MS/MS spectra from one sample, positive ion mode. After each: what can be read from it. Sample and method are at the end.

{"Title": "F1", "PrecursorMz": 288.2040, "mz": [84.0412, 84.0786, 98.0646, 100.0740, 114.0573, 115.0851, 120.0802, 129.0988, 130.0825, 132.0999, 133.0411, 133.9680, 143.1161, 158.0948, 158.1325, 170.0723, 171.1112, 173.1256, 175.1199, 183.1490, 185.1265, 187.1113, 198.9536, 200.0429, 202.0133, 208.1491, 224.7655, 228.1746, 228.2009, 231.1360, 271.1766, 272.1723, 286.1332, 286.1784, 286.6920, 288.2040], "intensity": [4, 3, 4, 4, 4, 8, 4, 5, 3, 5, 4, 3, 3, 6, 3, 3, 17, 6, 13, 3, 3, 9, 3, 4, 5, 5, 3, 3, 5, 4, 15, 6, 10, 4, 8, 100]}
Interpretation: Ion formula probably C12H26N5O3+. A better scan would help confirm this. Elutes at 0.6 min.

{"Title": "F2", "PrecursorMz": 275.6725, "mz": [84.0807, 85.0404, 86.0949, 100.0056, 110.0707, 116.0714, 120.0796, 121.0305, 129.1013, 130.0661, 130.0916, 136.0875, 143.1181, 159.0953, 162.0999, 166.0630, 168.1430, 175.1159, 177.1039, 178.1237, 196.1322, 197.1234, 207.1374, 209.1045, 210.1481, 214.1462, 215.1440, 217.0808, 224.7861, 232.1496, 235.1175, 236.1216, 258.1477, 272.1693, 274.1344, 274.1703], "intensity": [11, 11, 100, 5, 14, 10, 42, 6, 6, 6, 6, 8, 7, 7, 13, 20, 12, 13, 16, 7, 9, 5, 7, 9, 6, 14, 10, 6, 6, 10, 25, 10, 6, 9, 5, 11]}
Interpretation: Unassigned. Elutes at 2.4 min.

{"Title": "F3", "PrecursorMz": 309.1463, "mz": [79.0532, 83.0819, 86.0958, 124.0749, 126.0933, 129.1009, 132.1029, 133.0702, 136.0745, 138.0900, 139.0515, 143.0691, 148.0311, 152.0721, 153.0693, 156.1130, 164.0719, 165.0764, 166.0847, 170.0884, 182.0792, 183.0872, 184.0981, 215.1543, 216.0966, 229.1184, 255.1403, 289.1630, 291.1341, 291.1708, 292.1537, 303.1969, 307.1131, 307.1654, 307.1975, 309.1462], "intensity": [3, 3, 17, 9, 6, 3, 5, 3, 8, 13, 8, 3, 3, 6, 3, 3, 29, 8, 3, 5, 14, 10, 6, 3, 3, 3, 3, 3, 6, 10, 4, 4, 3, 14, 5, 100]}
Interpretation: Precursor loses H2O to 291.1341. Fragments with one fitting formula: 156.1130 C7H14N3O+, 132.1029 C6H14NO2+, 86.0958 C5H12N+. Elutes at 3.1 min.

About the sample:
Organism: Mus musculus
Instrument: maXis
Preparation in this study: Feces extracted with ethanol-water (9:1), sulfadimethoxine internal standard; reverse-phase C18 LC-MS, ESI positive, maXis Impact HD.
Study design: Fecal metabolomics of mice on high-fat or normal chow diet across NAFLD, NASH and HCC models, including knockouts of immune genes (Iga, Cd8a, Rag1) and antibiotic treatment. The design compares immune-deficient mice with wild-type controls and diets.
Material: feces
Antibiotics: none
Strain: C57Bl/6
Extract: ethanol-water (9:1)
Genotype: Iga knockout
Method: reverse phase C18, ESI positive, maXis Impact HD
Treatment: high-fat diet
Time: 11 months
Health: obese no IgA
Project: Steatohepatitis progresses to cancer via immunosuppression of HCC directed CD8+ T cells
